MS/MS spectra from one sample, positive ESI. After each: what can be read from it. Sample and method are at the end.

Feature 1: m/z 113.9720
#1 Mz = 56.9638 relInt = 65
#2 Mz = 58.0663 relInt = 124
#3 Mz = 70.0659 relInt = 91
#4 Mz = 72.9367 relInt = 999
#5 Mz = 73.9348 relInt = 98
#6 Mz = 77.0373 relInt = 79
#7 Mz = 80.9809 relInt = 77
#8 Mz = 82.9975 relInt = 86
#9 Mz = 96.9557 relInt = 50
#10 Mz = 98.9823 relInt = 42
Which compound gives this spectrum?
Reads as inorganic or metal-containing ion. (p = 0.65). It comes off at 0.3 min.

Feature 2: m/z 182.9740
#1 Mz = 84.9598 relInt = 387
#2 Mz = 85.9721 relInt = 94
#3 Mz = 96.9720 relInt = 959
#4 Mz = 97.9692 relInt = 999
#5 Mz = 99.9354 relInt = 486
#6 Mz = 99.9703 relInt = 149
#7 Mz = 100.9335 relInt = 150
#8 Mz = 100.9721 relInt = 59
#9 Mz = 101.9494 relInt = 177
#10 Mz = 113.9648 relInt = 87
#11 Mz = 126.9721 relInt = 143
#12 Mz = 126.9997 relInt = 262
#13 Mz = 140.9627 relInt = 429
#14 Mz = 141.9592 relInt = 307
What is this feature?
Reads as inorganic or metal-containing ion. (p = 0.80). It comes off at 0.4 min.

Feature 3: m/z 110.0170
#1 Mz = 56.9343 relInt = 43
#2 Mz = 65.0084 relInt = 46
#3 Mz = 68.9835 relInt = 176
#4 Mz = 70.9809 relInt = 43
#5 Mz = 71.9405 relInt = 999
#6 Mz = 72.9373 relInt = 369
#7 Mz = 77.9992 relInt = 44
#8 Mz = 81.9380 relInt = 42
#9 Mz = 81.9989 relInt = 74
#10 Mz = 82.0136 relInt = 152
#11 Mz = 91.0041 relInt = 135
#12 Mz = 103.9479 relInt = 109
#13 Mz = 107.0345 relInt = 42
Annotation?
Reads as inorganic or metal-containing ion. (p = 0.80). It comes off at 0.4 min.

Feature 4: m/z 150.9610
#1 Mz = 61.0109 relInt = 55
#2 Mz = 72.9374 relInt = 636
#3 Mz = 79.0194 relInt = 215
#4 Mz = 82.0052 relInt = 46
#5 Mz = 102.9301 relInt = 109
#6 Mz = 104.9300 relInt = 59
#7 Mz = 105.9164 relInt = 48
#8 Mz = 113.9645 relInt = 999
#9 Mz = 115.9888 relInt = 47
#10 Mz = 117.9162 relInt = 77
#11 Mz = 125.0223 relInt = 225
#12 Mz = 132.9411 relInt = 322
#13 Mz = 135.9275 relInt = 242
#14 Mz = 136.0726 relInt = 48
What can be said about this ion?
Reads as inorganic or metal-containing ion. (p = 0.80). It comes off at 1.0 min.

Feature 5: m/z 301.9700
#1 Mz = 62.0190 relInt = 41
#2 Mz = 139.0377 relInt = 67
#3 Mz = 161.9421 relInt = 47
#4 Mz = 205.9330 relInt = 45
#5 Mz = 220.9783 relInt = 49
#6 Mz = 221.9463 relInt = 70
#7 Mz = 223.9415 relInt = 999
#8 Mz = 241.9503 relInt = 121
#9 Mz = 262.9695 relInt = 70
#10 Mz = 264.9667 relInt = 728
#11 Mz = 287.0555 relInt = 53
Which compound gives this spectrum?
Reads as inorganic or metal-containing ion. (p = 0.80). It comes off at 1.1 min.

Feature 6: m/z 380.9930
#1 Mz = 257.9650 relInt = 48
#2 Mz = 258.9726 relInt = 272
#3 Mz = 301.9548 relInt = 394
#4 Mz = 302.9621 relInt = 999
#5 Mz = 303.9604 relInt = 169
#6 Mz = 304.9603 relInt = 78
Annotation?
Reads as inorganic or metal-containing ion. (p = 0.80). It comes off at 1.1 min.

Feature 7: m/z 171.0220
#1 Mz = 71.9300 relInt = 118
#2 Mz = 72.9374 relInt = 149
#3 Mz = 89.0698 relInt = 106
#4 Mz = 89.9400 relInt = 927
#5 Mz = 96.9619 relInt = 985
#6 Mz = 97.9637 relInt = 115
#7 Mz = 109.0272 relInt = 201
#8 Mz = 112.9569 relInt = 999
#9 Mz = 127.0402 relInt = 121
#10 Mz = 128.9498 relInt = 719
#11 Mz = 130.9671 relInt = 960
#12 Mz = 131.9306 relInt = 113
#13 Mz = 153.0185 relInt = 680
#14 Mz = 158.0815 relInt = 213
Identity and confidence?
Reads as inorganic or metal-containing ion. (p = 0.80). It comes off at 1.2 min.

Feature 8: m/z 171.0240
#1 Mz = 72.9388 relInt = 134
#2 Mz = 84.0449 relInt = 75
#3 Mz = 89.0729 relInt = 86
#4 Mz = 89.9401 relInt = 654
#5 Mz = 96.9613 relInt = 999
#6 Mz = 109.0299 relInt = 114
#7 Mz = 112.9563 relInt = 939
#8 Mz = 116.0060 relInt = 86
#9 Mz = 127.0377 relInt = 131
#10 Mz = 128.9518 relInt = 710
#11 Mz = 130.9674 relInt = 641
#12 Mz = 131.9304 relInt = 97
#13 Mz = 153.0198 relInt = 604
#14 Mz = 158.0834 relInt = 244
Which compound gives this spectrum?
Reads as inorganic or metal-containing ion. (p = 0.80). It comes off at 1.2 min.

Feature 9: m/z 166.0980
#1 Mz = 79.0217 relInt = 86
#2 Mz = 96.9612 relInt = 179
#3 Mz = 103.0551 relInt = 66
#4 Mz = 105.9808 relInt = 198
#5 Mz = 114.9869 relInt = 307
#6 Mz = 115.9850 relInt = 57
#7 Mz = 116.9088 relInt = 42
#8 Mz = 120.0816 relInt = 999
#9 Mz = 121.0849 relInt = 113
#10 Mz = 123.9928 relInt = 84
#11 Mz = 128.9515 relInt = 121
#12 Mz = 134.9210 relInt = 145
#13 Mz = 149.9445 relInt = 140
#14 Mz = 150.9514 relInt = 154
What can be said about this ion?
Ion formula probably C8H12N3O+. This scan alone may not settle the call. Much of the strong signal is not assigned to this ion. It comes off at 1.3 min.

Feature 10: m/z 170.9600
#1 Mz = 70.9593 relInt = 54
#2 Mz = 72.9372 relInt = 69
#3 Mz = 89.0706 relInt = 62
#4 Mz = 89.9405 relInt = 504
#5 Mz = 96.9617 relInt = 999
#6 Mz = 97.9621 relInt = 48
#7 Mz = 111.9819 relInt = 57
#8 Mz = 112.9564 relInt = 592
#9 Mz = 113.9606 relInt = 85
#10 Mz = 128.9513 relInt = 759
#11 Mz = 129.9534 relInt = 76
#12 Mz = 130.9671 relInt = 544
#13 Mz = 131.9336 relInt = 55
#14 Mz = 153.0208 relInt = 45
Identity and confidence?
Reads as inorganic or metal-containing ion. (p = 0.80). It comes off at 1.3 min.

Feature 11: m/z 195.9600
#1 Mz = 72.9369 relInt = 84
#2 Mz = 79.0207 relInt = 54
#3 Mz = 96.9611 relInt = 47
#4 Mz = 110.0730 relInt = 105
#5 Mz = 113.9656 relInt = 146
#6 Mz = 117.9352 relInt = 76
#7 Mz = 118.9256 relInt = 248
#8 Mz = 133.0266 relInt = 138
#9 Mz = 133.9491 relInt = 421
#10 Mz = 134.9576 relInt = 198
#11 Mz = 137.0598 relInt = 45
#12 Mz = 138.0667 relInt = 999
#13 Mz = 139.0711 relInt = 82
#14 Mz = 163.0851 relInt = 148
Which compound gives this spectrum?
Reads as inorganic or metal-containing ion. (p = 0.80). It comes off at 1.3 min.

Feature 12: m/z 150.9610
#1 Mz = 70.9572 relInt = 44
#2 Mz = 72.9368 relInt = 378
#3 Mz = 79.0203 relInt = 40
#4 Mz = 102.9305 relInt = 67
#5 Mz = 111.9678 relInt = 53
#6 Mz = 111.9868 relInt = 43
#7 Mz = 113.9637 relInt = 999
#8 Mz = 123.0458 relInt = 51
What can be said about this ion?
Reads as inorganic or metal-containing ion. (p = 0.80). It comes off at 1.5 min.

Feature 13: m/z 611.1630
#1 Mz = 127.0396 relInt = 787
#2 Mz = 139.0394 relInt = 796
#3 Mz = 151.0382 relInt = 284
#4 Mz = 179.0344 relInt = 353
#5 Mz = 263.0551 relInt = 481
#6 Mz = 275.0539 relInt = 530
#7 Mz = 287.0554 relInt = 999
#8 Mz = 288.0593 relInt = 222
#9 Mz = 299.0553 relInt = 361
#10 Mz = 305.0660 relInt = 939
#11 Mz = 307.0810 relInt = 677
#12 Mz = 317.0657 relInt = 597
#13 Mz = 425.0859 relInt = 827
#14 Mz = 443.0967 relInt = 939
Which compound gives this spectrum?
Ion formula probably C27H31O16+. This scan alone may not settle the call. (p = 0.89). It comes off at 1.6 min.

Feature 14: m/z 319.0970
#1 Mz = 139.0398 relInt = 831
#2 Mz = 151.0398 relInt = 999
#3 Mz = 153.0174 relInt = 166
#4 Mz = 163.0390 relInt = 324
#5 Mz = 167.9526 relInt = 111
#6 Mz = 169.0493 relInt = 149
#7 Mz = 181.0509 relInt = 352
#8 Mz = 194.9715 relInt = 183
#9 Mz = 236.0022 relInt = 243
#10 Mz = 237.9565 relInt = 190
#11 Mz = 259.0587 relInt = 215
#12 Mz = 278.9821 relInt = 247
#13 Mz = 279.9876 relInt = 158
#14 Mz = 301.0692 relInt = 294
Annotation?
Probably not a sample metabolite as such: calcium adduct ion, CaC17H20O2Na+. (p = 0.55). It comes off at 1.8 min.

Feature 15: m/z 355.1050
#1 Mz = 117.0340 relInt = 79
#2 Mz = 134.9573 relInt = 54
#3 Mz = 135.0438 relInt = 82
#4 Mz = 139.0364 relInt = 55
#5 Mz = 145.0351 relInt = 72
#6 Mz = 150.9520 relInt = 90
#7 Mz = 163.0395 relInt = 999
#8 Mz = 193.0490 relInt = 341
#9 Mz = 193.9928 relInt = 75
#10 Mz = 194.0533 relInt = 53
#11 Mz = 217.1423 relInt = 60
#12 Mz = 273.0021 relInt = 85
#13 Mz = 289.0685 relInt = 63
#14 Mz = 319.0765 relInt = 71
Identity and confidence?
Fragment formulas: 289.0685 C15H13O6+, 193.0490 C10H9O4+, 163.0395 C9H7O3+, 135.0438 C8H7O2+, 117.0340 C8H5O+. [M+H]+ of C16H18O9; a weak lead is Chlorogenic Acid, O=C(C=Cc1ccc(O)c(O)c1)OC1CC(O)(C(=O)O)CC(O)C1O or something close to it. (p = 0.55). It comes off at 2.0 min.
Possible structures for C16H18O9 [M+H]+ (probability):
0.10 Chlorogenic Acid, O=C(C=Cc1ccc(O)c(O)c1)OC1CC(O)(C(=O)O)CC(O)C1O
0.08 Cryptochlorogenic acid, O=C(C=Cc1ccc(O)c(O)c1)OC1C(O)CC(O)(C(=O)O)CC1O
0.82 other

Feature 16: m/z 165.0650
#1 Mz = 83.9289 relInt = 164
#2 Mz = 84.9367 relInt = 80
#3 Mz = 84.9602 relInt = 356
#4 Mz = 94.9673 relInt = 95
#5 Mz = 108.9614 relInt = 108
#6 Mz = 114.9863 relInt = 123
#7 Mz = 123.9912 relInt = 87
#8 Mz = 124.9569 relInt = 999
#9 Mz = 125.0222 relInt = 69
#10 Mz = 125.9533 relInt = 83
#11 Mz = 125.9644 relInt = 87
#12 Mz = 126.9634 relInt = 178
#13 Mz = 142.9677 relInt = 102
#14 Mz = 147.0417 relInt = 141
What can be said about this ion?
Reads as inorganic or metal-containing ion. (p = 0.80). It comes off at 2.9 min.

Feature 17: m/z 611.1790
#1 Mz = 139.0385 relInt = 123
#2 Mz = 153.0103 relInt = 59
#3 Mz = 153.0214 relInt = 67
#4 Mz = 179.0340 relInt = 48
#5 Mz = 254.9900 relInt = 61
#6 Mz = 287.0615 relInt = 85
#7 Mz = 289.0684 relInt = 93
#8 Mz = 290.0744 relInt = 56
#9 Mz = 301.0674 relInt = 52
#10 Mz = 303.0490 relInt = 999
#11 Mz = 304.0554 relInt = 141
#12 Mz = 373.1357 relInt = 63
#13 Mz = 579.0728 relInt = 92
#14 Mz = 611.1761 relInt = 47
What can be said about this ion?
Ion formula probably C31H31O13+. (p = 0.58). It comes off at 3.0 min.
Possible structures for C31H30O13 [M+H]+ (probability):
0.20 Cc1ccc(CCC(=O)OCC2OC(Oc3c(-c4ccc(O)c(O)c4)oc4cc(O)cc(O)c4c3=O)C(O)C(O)C2O)cc1
0.04 O=C(CCCc1ccccc1)OCC1OC(Oc2c(-c3ccc(O)c(O)c3)oc3cc(O)cc(O)c3c2=O)C(O)C(O)C1O
0.76 other

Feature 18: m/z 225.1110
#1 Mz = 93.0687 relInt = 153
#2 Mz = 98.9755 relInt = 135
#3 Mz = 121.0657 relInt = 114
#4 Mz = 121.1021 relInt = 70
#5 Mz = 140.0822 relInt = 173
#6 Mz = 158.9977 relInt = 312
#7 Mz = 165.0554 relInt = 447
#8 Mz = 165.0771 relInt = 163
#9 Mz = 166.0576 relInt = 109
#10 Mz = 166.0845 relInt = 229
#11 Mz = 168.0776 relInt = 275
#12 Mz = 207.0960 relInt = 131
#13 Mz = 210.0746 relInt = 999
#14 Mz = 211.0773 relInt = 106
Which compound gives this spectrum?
Ion formula probably C12H17O4+. This scan alone may not settle the call. It comes off at 3.1 min.

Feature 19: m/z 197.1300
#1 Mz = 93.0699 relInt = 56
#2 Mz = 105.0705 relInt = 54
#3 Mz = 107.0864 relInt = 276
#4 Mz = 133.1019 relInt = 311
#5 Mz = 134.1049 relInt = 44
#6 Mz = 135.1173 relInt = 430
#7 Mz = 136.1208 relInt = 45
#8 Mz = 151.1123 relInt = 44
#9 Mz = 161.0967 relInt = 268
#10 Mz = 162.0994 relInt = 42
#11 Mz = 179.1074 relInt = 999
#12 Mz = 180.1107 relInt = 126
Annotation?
Ion formula probably C10H17N2O2+. It comes off at 3.3 min.

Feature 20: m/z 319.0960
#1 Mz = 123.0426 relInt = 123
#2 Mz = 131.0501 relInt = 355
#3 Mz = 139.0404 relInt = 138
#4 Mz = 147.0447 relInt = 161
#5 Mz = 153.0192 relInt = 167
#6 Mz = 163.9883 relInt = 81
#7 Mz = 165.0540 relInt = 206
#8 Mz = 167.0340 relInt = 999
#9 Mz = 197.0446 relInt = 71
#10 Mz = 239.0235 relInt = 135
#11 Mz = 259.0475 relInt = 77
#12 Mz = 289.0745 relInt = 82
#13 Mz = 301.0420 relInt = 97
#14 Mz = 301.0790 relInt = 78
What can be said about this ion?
Ion formula probably C20H15O4+. This scan alone may not settle the call. (p = 0.70). It comes off at 3.4 min.

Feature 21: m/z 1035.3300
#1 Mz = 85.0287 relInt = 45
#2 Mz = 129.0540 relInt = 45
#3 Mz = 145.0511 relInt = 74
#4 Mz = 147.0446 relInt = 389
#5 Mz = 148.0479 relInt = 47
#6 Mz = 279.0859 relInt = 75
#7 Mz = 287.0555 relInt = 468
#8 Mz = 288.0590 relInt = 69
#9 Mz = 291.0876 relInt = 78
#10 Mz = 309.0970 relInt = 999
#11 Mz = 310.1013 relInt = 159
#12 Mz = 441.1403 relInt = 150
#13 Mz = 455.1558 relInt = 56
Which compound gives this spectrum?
Assigned ions: 441.1403 C20H25O11+, 309.0970 C15H17O7+, 291.0876 C15H15O6+, 287.0555 C15H11O6+, 279.0859 C14H15O6+, 147.0446 C9H7O2+. Ion formula probably C48H59O25+. (p = 0.65). It comes off at 3.7 min.

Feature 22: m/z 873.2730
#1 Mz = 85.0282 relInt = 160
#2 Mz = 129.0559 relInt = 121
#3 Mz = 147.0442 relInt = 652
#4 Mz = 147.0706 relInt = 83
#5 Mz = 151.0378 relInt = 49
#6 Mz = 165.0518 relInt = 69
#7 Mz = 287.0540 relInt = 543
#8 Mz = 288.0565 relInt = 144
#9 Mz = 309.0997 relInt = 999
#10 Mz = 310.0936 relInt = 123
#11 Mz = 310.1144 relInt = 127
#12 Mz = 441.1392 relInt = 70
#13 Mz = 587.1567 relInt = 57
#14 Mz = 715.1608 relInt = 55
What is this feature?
Ion formula probably C42H49O20+. This ion alone may not settle the call. (p = 0.64). It comes off at 3.8 min.

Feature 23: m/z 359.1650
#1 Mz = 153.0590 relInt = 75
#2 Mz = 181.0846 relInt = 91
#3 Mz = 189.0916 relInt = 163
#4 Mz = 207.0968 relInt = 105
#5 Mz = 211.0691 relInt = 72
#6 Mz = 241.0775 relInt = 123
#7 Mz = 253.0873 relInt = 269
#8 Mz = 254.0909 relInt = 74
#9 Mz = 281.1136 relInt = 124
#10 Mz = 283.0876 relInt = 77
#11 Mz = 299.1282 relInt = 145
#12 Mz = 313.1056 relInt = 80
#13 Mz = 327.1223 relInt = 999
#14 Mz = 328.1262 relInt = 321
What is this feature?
Reads as metal adduct ion. (p = 0.54). It comes off at 4.0 min.

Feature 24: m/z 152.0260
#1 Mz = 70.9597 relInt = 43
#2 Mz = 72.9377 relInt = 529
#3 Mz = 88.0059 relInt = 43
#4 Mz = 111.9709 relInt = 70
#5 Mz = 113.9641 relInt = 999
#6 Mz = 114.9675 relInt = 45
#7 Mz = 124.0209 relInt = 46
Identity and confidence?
Reads as inorganic or metal-containing ion. (p = 0.80). It comes off at 4.3 min.

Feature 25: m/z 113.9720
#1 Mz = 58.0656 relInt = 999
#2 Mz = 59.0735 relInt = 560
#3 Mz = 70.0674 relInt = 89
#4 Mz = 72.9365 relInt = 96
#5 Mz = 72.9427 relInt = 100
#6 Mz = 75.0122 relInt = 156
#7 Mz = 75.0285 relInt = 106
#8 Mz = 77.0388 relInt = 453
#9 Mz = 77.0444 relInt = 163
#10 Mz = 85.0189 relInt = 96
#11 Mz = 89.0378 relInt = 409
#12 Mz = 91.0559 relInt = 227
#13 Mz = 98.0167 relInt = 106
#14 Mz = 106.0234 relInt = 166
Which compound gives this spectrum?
Reads as inorganic or metal-containing ion. This scan alone may not settle the call. (p = 0.78). It comes off at 4.4 min.

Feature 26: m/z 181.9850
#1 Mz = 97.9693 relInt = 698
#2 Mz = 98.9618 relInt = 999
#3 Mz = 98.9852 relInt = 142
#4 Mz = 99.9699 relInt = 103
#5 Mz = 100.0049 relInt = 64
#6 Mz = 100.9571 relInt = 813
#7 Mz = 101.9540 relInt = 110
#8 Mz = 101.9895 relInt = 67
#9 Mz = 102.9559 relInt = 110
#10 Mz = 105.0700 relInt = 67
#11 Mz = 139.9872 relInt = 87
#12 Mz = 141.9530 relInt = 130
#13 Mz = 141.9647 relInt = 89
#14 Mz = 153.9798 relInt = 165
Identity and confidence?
Reads as inorganic or metal-containing ion. (p = 0.80). It comes off at 5.0 min.

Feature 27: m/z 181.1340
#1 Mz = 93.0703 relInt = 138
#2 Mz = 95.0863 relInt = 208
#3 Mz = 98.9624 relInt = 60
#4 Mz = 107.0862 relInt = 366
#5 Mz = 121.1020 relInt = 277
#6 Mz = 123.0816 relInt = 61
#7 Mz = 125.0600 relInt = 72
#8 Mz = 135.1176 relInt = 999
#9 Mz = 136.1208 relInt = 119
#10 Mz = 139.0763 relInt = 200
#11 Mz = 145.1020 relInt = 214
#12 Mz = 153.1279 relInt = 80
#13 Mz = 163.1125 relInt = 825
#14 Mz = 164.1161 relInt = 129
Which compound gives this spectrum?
Ion formula probably C10H17N2O+. This ion alone may not settle the call. It comes off at 5.2 min.

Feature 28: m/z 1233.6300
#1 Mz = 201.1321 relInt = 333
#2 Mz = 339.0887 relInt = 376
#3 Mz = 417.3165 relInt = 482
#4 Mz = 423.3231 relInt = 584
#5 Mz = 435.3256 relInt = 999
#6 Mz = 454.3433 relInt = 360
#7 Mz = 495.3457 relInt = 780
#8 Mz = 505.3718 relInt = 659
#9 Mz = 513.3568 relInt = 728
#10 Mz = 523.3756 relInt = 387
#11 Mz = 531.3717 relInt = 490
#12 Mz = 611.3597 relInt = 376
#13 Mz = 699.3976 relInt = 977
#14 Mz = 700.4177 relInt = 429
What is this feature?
Ion formula probably C60H97O26+. (p = 0.66). It comes off at 5.4 min.

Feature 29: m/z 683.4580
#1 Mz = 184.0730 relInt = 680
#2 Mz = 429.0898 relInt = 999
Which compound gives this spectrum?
Reads as siloxane background ion. This scan alone may not settle the call. (p = 0.93). It comes off at 8.4 min.

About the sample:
Source: Camellia sinensis
Study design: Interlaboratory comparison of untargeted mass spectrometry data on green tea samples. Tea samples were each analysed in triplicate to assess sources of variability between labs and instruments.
This injection: material: green tea
Title: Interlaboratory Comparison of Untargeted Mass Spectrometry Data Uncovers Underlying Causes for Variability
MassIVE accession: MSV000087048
